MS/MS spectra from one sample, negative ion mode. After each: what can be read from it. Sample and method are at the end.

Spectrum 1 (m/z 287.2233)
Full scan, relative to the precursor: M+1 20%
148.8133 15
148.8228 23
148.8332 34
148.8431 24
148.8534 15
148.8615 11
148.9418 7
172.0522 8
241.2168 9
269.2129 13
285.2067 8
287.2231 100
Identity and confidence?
Tentative composition C16H31O4-. Retention 1.5 min. CE 30.

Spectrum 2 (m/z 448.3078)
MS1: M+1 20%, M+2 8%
103.1114 4
118.1118 4
118.8828 4
132.0618 4
212.2654 4
251.2019 76 C16H27O2-
271.8997 4
312.2272 7
327.8982 4
374.2385 4
448.3071 100 C26H42NO5- (precursor)
Identity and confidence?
Tentative composition C26H42NO5-. (p = 0.69). Retention 1.4 min. CE 30.
Candidates for C26H43NO5 [M-H]-, with the chance of each: glycodeoxycholic acid, CC(CCC(=O)NCC(=O)O)C1CCC2C3CCC4CC(O)CCC4(C)C3CC(O)C12C, p=38%; something else, p=62%

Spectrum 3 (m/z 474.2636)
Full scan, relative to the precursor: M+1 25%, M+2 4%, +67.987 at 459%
78.9590 16 O3P-
98.0209 3
100.9334 8
114.9145 4
152.9958 33 C3H6O5P-
171.0065 34 C3H8O6P-
178.9946 4
209.0877 4
226.0864 4 C14H12NO2-
233.7332 4
297.1535 6
352.7124 4
400.2267 13 C20H35NO5P- loss of C3H6O2
474.2629 100 C23H41NO7P- (precursor)
Best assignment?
Tentative composition C23H41NO7P-. Class: Glycerophospholipids. (p = 0.78). Retention 1.3 min. CE 30.

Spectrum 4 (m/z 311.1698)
113.0971 9 C7H13O-
139.1128 26 C9H15O-
169.1236 8 C10H17O2-
171.1027 100 C9H15O3-
181.1234 10 C11H17O2-
183.1391 8 C11H19O2-
185.1184 14 C10H17O3-
197.1183 20 C11H17O3-
199.1341 11 C11H19O3-
201.1134 15
211.1341 42 C12H19O3-
275.2019 9
293.2126 55
311.1689 62 C17H27O3S- (precursor)
What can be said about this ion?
Tentative composition C17H27O3S-. (p = 0.77) The spectrum may be mixed. Retention 1.5 min. CE 30.

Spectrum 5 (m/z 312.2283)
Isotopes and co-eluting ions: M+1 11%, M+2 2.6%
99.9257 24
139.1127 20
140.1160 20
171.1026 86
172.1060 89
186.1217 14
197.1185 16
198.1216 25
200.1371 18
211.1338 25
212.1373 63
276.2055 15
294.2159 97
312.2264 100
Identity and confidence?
Composition C18H31O4-; not identified further. The selected precursor is its M+1 isotope peak. Retention 1.4 min. CE 30.

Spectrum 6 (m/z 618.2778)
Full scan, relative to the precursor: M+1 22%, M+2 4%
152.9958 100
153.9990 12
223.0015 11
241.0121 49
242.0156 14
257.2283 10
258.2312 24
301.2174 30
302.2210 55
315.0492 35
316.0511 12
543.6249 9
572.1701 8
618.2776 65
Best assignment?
Composition C29H46O12P-; not identified further. Class: Glycerophospholipids. The selected precursor is its M+1 isotope peak. (p = 0.98). Retention 1.4 min. CE 30.

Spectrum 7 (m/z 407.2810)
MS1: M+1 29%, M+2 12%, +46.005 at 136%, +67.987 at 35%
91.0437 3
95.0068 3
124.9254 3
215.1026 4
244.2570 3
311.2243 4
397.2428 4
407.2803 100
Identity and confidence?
Tentative composition C24H39O5-. Retention 1.4 min. CE 30.

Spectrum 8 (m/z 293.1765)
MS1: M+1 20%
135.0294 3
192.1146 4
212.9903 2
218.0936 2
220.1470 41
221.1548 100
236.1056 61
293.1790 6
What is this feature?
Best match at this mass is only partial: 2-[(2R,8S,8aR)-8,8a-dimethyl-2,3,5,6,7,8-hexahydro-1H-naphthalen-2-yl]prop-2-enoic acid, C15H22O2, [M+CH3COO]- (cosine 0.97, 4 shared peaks). Formula candidates: C17H25O4- (score 0.83, explains 75%). If right, neutral C15H22O2, [M+CH3COO]-. Retention 1.4 min. CE 30.

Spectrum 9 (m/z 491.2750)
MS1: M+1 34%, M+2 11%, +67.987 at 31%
76.9402 3
127.0513 24 C5H7N2O2-
131.1550 3
145.0618 21 C5H9N2O3-
154.0625 4
202.8686 3
256.7893 4
277.2176 9 C18H29O2-
405.2751 8
423.2871 100 C23H39N2O5- loss of CHNaO2
Identity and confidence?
Ion C24H40N2NaO7-, likely [M-H+HCOONa]- of C23H40N2O5; structure open. Class: Carboxylic acids and derivatives. This ion alone may not settle the call. (p = 0.80). Retention 1.4 min. CE 30.

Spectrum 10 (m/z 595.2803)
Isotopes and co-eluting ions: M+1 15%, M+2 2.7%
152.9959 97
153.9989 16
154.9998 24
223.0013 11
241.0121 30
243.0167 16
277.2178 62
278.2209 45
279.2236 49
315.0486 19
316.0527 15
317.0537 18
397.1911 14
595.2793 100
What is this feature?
Likely the lipid LPI 18:3 (C27H47O12P, [M-H]-). The selected precursor is its M+2 isotope peak. (p = 0.73). Retention 1.4 min. CE 30.

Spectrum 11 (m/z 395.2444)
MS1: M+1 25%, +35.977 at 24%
135.0660 20 C5H11O4-
139.1127 16 C9H15O-
145.0617 21
146.9388 14
171.1021 30 C9H15O3-
174.9558 37
177.0771 20 C7H13O5-
211.1347 27 C12H19O3-
277.1814 70 C17H25O3-
293.2125 41 C18H29O3-
295.2233 12
311.2234 100 C18H31O4- loss of C4H4O2
327.2293 18
395.2427 59 C22H35O6- (precursor)
What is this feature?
Tentatively CC(C)(C)c1cc(CCC(=O)OCC(CO)(CO)CO)cc(C(C)(C)C)c1O (C22H36O6, [M-H]-). (p = 0.63). Retention 1.4 min. CE 30.
Candidates for C22H36O6 [M-H]-, with the chance of each: CC(C)(C)c1cc(CCC(=O)OCC(CO)(CO)CO)cc(C(C)(C)C)c1O, p=63%; something else, p=37%

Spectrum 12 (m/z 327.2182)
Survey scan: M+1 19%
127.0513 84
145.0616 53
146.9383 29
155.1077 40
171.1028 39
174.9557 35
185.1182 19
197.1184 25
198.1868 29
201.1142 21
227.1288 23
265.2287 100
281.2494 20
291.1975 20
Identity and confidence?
Ion C18H31O5-, likely [M-H]- of C18H32O5; structure open. Some main peaks are unassigned, so the spectrum may be mixed. Retention 1.5 min. CE 30.

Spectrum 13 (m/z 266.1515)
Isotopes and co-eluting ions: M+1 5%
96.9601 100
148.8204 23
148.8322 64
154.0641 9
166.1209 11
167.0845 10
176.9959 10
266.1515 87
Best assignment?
Composition C12H25O4S-; not identified further. The selected precursor is its M+1 isotope peak. Retention 1.4 min. CE 30.

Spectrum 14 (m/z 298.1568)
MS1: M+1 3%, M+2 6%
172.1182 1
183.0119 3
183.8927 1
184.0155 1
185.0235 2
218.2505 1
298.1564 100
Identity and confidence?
Composition C16H25O3S-; not identified further. The selected precursor is its M+1 isotope peak. Retention 1.4 min. CE 30.

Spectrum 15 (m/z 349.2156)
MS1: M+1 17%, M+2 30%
86.0589 3
112.9856 4
129.0919 8 C7H13O2-
152.1111 3
183.1392 10 C11H19O2-
185.0415 4
201.1130 25 C10H17O4-
295.2285 10 C18H31O3- loss of H3ClO
297.7490 4
313.2180 4
313.2386 100 C18H33O4- loss of HCl
Best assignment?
Tentatively the lipid FA 18:1;O2 (C18H34O4, [M+Cl]-). (p = 0.65). Retention 1.4 min. CE 30.

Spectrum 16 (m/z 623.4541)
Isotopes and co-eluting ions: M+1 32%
201.8702 5
229.7975 5
309.2055 6
311.2229 43 C18H31O4-
312.9969 5
313.2387 100 C18H33O4-
567.6991 6
618.4306 5
Identity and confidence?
Tentative composition C36H63O8-. Class: Fatty Acyls. (p = 0.90). Retention 1.4 min. CE 30.

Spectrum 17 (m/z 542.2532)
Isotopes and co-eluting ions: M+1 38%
78.9589 5 O3P-
152.9958 100 C3H6O5P-
171.0065 6 C3H8O6P-
455.2206 13 C23H36O7P- loss of C3H5NO2
Annotation?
Tentatively the lipid LPS 20:5 (C26H42NO9P, [M-H]-). (p = 0.51). Retention 1.4 min. CE 30.

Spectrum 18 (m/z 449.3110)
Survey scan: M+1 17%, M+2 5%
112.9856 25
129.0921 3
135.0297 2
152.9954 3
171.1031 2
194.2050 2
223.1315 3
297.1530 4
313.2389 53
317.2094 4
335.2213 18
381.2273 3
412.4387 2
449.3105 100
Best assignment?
Tentatively glycodeoxycholic acid, CC(CCC(=O)NCC(=O)O)C1CCC2C3CCC4CC(O)CCC4(C)C3CC(O)C12C or a related isomer (C26H43NO5, [M-H]-). The selected precursor is its M+1 isotope peak. (p = 0.56). Retention 1.3 min. CE 30.

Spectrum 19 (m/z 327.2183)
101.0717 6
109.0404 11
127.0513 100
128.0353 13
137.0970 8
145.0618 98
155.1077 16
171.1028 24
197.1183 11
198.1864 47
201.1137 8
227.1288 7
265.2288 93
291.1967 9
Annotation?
Composition C18H31O5-; not identified further. May be an in-source fragment. Some main peaks are unassigned, so the spectrum may be mixed. The spectrum may be mixed. Retention 1.3 min. CE 30.

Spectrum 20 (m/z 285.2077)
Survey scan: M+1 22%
105.0520 18
127.0765 20 C7H11O2-
267.1976 31 C16H27O3- loss of H2O
285.2075 100 C16H29O4- (precursor)
Which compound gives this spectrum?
Ion C16H29O4-, likely [M-H]- of C16H30O4; structure open. (p = 0.71). Retention 1.3 min. CE 30.
Candidates for C16H30O4 [M-H]-, with the chance of each: 10-oxo-16-hydroxyhexadecanoic acid, O=C(O)CCCCCCCCC(=O)CCCCCCO, p=14%; something else, p=86%

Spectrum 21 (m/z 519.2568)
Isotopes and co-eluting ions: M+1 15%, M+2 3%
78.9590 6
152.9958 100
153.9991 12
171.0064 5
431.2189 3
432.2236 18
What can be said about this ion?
Likely the lipid LPS 18:3 (C24H42NO9P, [M-H]-). The selected precursor is its M+1 isotope peak. (p = 0.89). Retention 1.4 min. CE 30.

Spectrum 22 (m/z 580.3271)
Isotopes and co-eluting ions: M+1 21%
105.0070 8
152.9958 10 C3H6O5P-
158.9247 7
170.1900 7
174.9573 7
265.1486 20 C18H19NO-•
266.1522 14 C11H25NO4P-
277.2171 12 C18H29O2-
295.2276 100 C18H31O3-
313.2402 8 C18H33O4-
398.1942 14 C16H33NO8P-
423.4767 8
493.9535 8
520.3051 24 C25H47NO8P- loss of C2H4O2
What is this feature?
Tentatively the lipid LPC 18:2;O (C26H50NO8P, [M+HCOO]-). (p = 0.64). Retention 1.4 min. CE 30.

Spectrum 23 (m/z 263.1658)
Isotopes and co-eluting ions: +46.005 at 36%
81.8802 6
185.7788 6
219.1755 13 C15H23O- loss of CO2
235.1702 7 C15H23O2- loss of CO
263.1656 100 C16H23O3- (precursor)
What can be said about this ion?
Ion C16H23O3-, likely [M-H]- of C16H24O3; structure open. (p = 0.71). Retention 1.4 min. CE 30.
Candidates for C16H24O3 [M-H]-, with the chance of each: 3-dodec-1-enylfuran-2,5-dione, CCCCCCCCCCC=CC1=CC(=O)OC1=O, p=6%; 2-(3,5-ditert-butyl-4-hydroxyphenyl)acetic acid, CC(C)(C)c1cc(CC(=O)O)cc(C(C)(C)C)c1O, p=4%; something else, p=90%

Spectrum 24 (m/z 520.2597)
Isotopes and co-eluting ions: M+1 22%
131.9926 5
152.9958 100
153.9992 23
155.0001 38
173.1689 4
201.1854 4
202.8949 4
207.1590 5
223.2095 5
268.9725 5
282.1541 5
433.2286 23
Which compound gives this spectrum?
Likely the lipid LPS 18:3 (C24H42NO9P, [M-H]-). The selected precursor is its M+2 isotope peak. (p = 0.80). Retention 1.5 min. CE 30.

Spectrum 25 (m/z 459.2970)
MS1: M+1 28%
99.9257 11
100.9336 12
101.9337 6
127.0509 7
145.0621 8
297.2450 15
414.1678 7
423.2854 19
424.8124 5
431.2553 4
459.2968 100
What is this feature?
Ion C24H43O8-, likely [M-H]- of C24H44O8; structure open. Retention 1.4 min. CE 30.

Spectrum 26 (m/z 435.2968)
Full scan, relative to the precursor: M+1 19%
94.9522 11
100.0925 12
123.0213 18
226.2600 11
315.2537 100 C18H35O4-
Best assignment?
Tentative composition C22H43O8-. Class: Fatty Acyls. (p = 0.83). Retention 1.4 min. CE 30.
Candidates for C21H42O6 [M+HCOO]-, with the chance of each: 2-(hydroxymethyl)-6-pentadecoxyoxane-3,4,5-triol, CCCCCCCCCCCCCCCOC1OC(CO)C(O)C(O)C1O, p=9%; something else, p=91%

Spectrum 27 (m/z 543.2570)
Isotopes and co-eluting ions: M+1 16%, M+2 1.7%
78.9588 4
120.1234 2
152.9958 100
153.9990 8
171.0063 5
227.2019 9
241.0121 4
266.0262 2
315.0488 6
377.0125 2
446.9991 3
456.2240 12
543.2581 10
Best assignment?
Likely the lipid LPS 20:5 (C26H42NO9P, [M-H]-). The selected precursor is its M+1 isotope peak. (p = 0.78). Retention 1.4 min. CE 30.

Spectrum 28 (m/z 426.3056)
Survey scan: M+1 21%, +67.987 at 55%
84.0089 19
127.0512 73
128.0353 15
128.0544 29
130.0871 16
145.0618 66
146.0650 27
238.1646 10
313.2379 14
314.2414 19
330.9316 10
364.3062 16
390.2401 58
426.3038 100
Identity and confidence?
Composition C23H41N2O5-; not identified further. The selected precursor is its M+1 isotope peak. Retention 1.3 min. CE 30.

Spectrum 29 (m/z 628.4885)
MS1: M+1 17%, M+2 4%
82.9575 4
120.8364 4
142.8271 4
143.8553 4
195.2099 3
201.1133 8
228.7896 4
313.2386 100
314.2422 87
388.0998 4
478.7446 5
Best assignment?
Composition C36H67O8-; not identified further. The selected precursor is its M+1 isotope peak. (p = 0.97). Retention 1.5 min. CE 30.

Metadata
Organism or sample type: Helicoverpa armigera
Instrument: Thermo Fusion Tribrid Orbitrap
Sample metadata: method: negative mode; time: mid response (12-24 h); material: whole larvae; medium: artificial diet; treatment: artificial diet with rCanPI-7 protease inhibitor; chromatography: Reversed phase; ACQUITY UPLC HSS T3 (100 x 2.1mm,1.8um)
Dataset: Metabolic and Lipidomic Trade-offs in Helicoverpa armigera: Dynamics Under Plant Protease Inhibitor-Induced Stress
